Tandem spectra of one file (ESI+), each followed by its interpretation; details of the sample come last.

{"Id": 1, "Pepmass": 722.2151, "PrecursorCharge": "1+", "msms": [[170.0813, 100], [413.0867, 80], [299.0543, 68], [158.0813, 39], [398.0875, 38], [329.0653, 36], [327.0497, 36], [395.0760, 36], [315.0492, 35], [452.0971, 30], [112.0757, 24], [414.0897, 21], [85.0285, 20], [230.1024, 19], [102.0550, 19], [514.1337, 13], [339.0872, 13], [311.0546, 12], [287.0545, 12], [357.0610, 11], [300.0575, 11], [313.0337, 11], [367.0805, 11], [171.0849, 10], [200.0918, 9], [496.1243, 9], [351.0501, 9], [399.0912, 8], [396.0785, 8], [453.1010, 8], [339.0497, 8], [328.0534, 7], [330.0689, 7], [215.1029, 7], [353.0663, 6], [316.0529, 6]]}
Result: Fragments with one fitting formula: 170.0813 C8H12NO3+, 158.0813 C7H12NO3+, 112.0757 C6H10NO+, 102.0550 C4H8NO2+, 85.0285 C4H5O2+. Formula: undetermined. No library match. It comes off at 145 s.

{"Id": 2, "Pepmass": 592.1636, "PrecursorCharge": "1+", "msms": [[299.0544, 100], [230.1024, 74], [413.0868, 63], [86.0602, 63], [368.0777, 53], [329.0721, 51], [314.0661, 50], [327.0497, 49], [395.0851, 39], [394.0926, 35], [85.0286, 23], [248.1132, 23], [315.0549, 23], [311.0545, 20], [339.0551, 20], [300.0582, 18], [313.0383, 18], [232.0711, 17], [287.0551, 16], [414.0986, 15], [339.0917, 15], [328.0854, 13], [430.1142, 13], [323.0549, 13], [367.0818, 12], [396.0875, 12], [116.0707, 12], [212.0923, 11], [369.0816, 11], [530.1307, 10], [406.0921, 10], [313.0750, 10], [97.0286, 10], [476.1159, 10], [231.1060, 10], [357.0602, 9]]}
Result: C27H30NO14+; most likely C27H29NO14 as [M+H]+. No structure assigned. It comes off at 145 s.
Peak assignments: 85.0286 = C4H5O2+; 86.0602 = C4H8NO+; 97.0286 = C5H5O2+; 116.0707 = C5H10NO2+; 212.0923 = C10H14NO4+; 230.1024 = C10H16NO5+; 248.1132 = C10H18NO6+; 287.0551 = C15H11O6+; 299.0544 = C16H11O6+; 311.0545 = C17H11O6+; 314.0661 = C16H12NO6+; 315.0549 = C9H15O12+; 323.0549 = C18H11O6+; 327.0497 = C17H11O7+; 329.0721 = C10H17O12+; 339.0551 = C11H15O12+; 339.0917 = C12H19O11+; 357.0602 = C18H13O8+; 367.0818 = C20H15O7+; 368.0777 = C19H14NO7+; 394.0926 = C21H16NO7+; 395.0851 = C17H17NO10+•; 413.0868 = C21H17O9+; 414.0986 = C24H16NO6+; 430.1142 = C21H20NO9+; 476.1159 = C19H24O14+•; 530.1307 = C25H24NO12+

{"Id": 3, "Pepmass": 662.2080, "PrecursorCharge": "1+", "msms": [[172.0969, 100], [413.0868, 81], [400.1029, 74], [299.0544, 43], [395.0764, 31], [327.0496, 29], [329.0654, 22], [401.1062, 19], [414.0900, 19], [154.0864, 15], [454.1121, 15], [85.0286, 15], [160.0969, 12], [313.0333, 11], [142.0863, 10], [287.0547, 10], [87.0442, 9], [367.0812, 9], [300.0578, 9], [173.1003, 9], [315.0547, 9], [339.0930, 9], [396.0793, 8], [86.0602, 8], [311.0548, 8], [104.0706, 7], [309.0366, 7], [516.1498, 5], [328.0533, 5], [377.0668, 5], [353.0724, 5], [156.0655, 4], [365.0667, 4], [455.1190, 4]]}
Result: Fragments with one fitting formula: 172.0969 C8H14NO3+, 160.0969 C7H14NO3+, 154.0864 C8H12NO2+, 142.0863 C7H12NO2+, 104.0706 C4H10NO2+, 87.0442 C4H7O2+, 86.0602 C4H8NO+, 85.0286 C4H5O2+. Formula: undetermined. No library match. It comes off at 145 s.

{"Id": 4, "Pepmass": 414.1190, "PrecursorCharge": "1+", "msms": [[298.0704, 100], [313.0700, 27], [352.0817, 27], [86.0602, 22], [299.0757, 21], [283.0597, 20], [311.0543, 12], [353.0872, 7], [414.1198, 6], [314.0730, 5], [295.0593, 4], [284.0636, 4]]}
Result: Best ion formula, uncertain: C21H20NO8+. It comes off at 146 s.
Peak assignments: 86.0602 = C4H8NO+; 283.0597 = C16H11O5+; 295.0593 = C17H11O5+; 298.0704 = C16H12NO5+; 311.0543 = C17H11O6+; 313.0700 = C17H13O6+; 352.0817 = C19H14NO6+; 414.1198 = C21H20NO8+ (precursor)

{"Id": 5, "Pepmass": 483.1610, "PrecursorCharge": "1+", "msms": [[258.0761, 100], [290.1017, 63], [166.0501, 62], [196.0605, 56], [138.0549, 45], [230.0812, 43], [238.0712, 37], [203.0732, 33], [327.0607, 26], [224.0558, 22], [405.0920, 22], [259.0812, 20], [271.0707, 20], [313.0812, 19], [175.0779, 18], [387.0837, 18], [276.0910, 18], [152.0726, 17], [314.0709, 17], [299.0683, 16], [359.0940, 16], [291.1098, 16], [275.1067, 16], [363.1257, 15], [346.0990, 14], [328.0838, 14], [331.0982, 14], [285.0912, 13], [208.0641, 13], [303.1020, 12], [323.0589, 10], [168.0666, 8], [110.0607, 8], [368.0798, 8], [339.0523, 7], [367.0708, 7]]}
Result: Best ion formula, uncertain: C21H27N2O11+. It comes off at 147 s.
Peak assignments: 110.0607 = C6H8NO+; 138.0549 = C7H8NO2+; 166.0501 = C8H8NO3+; 196.0605 = C9H10NO4+; 203.0732 = C15H9N+•; 208.0641 = C13H8N2O+•; 224.0558 = C10H10NO5+; 230.0812 = C13H12NO3+; 238.0712 = C11H12NO5+; 258.0761 = C14H12NO4+; 271.0707 = C14H11N2O4+; 275.1067 = C19H15O2+; 285.0912 = C20H13O2+; 290.1017 = C15H16NO5+; 291.1098 = C15H17NO5+•; 303.1020 = C20H15O3+; 314.0709 = C9H16NO11+; 331.0982 = C9H19N2O11+; 387.0837 = C18H15N2O8+; 405.0920 = C18H17N2O9+

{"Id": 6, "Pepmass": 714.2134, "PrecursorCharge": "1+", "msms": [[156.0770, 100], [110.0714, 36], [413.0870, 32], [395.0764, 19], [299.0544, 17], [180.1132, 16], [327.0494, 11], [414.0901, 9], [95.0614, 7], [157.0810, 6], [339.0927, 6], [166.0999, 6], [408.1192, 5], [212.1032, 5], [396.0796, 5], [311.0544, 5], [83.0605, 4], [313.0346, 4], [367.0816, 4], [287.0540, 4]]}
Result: Fragments with one fitting formula: 156.0770 C6H10N3O2+, 110.0714 C5H8N3+. Formula candidates: C33H36N3O15+, score 0.09. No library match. It comes off at 147 s.

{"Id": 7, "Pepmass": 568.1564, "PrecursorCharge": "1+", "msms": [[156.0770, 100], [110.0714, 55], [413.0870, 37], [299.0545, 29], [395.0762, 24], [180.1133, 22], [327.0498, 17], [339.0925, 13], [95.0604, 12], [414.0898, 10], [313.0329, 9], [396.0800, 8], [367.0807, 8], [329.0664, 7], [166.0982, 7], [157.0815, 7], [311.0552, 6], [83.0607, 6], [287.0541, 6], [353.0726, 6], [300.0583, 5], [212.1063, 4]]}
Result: C27H26N3O11+; most likely C27H25N3O11 as [M+H]+. No structure assigned. It comes off at 148 s.
Peak assignments: 83.0607 = C4H7N2+; 95.0604 = C5H7N2+; 110.0714 = C5H8N3+; 156.0770 = C6H10N3O2+; 166.0982 = C8H12N3O+; 180.1133 = C9H14N3O+; 212.1063 = C14H14NO+; 299.0545 = C16H11O6+; 311.0552 = C17H11O6+; 327.0498 = C17H11O7+; 329.0664 = C17H13O7+; 367.0807 = C20H15O7+; 395.0762 = C21H15O8+; 413.0870 = C21H17O9+

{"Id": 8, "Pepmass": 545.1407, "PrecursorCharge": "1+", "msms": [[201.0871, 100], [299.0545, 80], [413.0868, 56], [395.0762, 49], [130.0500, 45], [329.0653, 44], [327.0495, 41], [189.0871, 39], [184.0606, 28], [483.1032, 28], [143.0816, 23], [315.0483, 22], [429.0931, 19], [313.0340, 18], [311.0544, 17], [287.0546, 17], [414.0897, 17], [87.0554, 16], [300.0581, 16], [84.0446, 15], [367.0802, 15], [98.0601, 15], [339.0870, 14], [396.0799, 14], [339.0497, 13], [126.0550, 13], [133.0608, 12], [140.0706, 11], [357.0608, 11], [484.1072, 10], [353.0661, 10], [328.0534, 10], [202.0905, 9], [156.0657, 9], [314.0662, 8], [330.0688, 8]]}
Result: Formula candidates: C25H25N2O12+, score 0.53. Under C25H25N2O12+: fragments: 483.1032 C23H19N2O10+, 429.0931 C20H17N2O9+, 413.0868 C21H17O9+, 395.0762 C21H15O8+, 367.0802 C20H15O7+, 357.0608 C18H13O8+, 353.0661 C19H13O7+, 339.0870 C19H15O6+, 339.0497 C18H11O7+, 329.0653 C17H13O7+, 327.0495 C17H11O7+, 314.0662 C16H12NO6+, 313.0340 C16H9O7+, 311.0544 C17H11O6+, 299.0545 C16H11O6+, 287.0546 C15H11O6+, 201.0871 C8H13N2O4+, 189.0871 C7H13N2O4+, 184.0606 C8H10NO4+, 156.0657 C7H10NO3+, 143.0816 C6H11N2O2+, 140.0706 C7H10NO2+, 133.0608 C4H9N2O3+, 130.0500 C5H8NO3+, 126.0550 C6H8NO2+, 98.0601 C5H8NO+, 87.0554 C3H7N2O+, 84.0446 C4H6NO+. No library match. It comes off at 148 s.

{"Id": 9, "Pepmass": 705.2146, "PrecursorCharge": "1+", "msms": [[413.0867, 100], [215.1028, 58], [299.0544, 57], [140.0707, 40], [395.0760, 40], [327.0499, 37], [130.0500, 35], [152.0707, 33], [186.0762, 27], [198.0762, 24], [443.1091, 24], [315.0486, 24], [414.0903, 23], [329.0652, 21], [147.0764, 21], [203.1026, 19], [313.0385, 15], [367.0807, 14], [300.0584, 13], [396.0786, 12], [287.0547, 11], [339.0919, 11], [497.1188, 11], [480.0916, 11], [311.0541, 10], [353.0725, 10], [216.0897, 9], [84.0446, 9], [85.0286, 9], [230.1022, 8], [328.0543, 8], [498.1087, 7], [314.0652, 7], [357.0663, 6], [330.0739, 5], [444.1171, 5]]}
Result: Fragments with one fitting formula: 152.0707 C8H10NO2+, 147.0764 C5H11N2O3+, 140.0707 C7H10NO2+, 130.0500 C5H8NO3+, 85.0286 C4H5O2+, 84.0446 C4H6NO+. Formula candidates: C32H37N2O16+, score 0.11. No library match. It comes off at 150 s.

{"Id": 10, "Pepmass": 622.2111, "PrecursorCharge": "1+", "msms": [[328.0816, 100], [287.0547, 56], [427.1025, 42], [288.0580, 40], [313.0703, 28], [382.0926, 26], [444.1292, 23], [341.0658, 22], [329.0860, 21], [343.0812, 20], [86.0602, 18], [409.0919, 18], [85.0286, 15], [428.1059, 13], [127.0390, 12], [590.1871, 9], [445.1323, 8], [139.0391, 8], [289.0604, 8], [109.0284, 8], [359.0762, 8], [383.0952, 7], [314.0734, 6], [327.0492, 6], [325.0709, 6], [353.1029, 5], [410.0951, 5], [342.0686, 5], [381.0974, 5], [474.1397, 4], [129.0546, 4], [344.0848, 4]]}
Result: C29H36NO14+; most likely C29H35NO14 as [M+H]+. No structure assigned. It comes off at 151 s.
Peak assignments: 85.0286 = C4H5O2+; 86.0602 = C4H8NO+; 109.0284 = C6H5O2+; 127.0390 = C6H7O3+; 129.0546 = C6H9O3+; 139.0391 = C7H7O3+; 287.0547 = C15H11O6+; 313.0703 = C17H13O6+; 325.0709 = C18H13O6+; 327.0492 = C17H11O7+; 328.0816 = C17H14NO6+; 341.0658 = C18H13O7+; 343.0812 = C18H15O7+; 353.1029 = C20H17O6+; 359.0762 = C18H15O8+; 381.0974 = C21H17O7+; 382.0926 = C20H16NO7+; 427.1025 = C22H19O9+; 444.1292 = C22H22NO9+; 474.1397 = C23H24NO10+; 590.1871 = C28H32NO13+

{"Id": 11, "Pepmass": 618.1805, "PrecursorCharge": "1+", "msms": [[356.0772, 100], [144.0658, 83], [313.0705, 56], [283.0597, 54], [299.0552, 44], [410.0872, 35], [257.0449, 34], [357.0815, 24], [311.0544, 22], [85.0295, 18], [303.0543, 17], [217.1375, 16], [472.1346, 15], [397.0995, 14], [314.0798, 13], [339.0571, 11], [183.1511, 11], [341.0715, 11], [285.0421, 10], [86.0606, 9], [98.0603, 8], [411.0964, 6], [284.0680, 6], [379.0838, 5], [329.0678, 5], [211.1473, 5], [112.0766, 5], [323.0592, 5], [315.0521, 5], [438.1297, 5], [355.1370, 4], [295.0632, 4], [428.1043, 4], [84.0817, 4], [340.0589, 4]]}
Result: C29H32NO14+; most likely C29H31NO14 as [M+H]+. No structure assigned. It comes off at 152 s.
Peak assignments: 84.0817 = C5H10N+; 86.0606 = C4H8NO+; 98.0603 = C5H8NO+; 112.0766 = C6H10NO+; 144.0658 = C6H10NO3+; 211.1473 = C16H19+; 257.0449 = C14H9O5+; 283.0597 = C16H11O5+; 299.0552 = C16H11O6+; 311.0544 = C17H11O6+; 313.0705 = C17H13O6+; 314.0798 = C17H14O6+•; 339.0571 = C11H15O12+; 341.0715 = C11H17O12+; 356.0772 = C18H14NO7+; 397.0995 = C17H19NO10+•; 410.0872 = C21H16NO8+; 428.1043 = C14H22NO14+

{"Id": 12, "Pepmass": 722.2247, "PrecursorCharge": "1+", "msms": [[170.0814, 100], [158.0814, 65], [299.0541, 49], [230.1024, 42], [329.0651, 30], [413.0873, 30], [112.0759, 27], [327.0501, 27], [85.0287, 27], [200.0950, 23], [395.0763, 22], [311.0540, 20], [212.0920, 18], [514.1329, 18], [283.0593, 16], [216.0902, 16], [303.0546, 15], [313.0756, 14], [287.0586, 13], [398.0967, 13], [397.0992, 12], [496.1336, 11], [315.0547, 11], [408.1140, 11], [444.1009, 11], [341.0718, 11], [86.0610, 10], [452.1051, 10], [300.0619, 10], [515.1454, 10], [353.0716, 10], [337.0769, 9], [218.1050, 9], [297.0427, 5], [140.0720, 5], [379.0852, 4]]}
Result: Fragments with one fitting formula: 170.0814 C8H12NO3+, 158.0814 C7H12NO3+, 112.0759 C6H10NO+, 85.0287 C4H5O2+. Formula: undetermined. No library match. It comes off at 153 s.

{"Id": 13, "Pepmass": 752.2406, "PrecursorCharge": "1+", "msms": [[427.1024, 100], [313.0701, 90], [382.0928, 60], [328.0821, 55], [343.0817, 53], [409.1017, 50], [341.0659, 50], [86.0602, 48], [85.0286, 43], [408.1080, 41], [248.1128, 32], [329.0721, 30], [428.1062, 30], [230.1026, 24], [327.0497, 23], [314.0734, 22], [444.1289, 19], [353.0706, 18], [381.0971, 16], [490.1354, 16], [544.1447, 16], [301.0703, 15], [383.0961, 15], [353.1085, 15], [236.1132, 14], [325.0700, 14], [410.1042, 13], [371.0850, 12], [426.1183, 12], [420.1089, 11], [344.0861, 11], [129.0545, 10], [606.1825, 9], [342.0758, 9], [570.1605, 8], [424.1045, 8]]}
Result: Best ion formula, uncertain: C34H42NO18+. It comes off at 158 s.
Peak assignments: 85.0286 = C4H5O2+; 86.0602 = C4H8NO+; 129.0545 = C6H9O3+; 230.1026 = C10H16NO5+; 236.1132 = C9H18NO6+; 248.1128 = C10H18NO6+; 301.0703 = C16H13O6+; 313.0701 = C17H13O6+; 325.0700 = C18H13O6+; 327.0497 = C17H11O7+; 328.0821 = C17H14NO6+; 329.0721 = C10H17O12+; 341.0659 = C18H13O7+; 342.0758 = C21H12NO4+; 343.0817 = C18H15O7+; 353.0706 = C12H17O12+; 353.1085 = C13H21O11+; 381.0971 = C21H17O7+; 382.0928 = C20H16NO7+; 408.1080 = C22H18NO7+; 420.1089 = C23H18NO7+; 424.1045 = C22H18NO8+; 426.1183 = C22H20NO8+; 427.1024 = C22H19O9+; 444.1289 = C22H22NO9+; 490.1354 = C23H24NO11+; 544.1447 = C26H26NO12+; 570.1605 = C28H28NO12+; 606.1825 = C28H32NO14+

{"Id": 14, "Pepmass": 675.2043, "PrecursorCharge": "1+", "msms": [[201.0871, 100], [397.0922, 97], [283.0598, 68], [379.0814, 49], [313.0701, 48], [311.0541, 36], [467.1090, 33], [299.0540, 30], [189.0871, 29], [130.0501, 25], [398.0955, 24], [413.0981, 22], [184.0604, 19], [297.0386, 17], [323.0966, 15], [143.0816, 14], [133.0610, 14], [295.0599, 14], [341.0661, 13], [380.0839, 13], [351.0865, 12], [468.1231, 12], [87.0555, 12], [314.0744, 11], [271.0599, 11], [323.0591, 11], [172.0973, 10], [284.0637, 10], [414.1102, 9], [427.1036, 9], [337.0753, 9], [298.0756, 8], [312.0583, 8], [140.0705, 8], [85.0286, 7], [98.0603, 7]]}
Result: Fragments with one fitting formula: 172.0973 C8H14NO3+, 143.0816 C6H11N2O2+, 140.0705 C7H10NO2+, 130.0501 C5H8NO3+, 98.0603 C5H8NO+, 87.0555 C3H7N2O+, 85.0286 C4H5O2+. Formula candidates: C31H35N2O15+, score 0.18. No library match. It comes off at 159 s.

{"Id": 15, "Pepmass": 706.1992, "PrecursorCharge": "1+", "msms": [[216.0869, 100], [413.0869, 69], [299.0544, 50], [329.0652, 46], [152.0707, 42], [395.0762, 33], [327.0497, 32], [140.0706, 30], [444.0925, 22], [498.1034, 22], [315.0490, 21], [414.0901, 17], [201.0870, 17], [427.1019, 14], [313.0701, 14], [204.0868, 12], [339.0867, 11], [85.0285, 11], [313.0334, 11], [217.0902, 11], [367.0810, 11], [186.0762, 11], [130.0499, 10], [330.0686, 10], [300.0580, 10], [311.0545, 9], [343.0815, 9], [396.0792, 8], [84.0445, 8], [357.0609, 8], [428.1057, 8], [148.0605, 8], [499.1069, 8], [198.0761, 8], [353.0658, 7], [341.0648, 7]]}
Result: Fragments with one fitting formula: 152.0707 C8H10NO2+, 148.0605 C5H10NO4+, 140.0706 C7H10NO2+, 130.0499 C5H8NO3+, 85.0285 C4H5O2+, 84.0445 C4H6NO+. Formula: undetermined. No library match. It comes off at 160 s.

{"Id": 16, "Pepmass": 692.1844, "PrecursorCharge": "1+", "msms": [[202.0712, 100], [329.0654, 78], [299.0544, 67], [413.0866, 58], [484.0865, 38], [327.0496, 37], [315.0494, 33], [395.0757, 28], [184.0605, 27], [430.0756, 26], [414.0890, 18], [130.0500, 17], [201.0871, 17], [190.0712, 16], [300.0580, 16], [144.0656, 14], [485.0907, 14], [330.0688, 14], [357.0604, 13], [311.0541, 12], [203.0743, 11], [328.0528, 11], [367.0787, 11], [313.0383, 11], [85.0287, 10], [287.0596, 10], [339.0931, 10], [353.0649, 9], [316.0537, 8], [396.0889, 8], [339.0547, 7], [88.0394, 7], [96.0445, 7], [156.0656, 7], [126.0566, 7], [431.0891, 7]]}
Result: Best ion formula, uncertain: C31H34NO17+. It comes off at 161 s.
Peak assignments: 85.0287 = C4H5O2+; 88.0394 = C3H6NO2+; 96.0445 = C5H6NO+; 130.0500 = C5H8NO3+; 144.0656 = C6H10NO3+; 156.0656 = C7H10NO3+; 184.0605 = C8H10NO4+; 190.0712 = C7H12NO5+; 202.0712 = C8H12NO5+; 299.0544 = C16H11O6+; 311.0541 = C17H11O6+; 315.0494 = C16H11O7+; 327.0496 = C17H11O7+; 329.0654 = C17H13O7+; 339.0547 = C11H15O12+; 339.0931 = C12H19O11+; 353.0649 = C19H13O7+; 357.0604 = C18H13O8+; 395.0757 = C21H15O8+; 413.0866 = C21H17O9+; 430.0756 = C20H16NO10+; 484.0865 = C23H18NO11+

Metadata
Species: Zea mays
MS platform: Q-Exactive
Preparation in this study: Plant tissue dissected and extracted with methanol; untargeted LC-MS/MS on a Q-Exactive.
Treatment: untreated control
Material: corn plant tissue
Extract: methanol
Project: Corn-Bacillus Interaction V
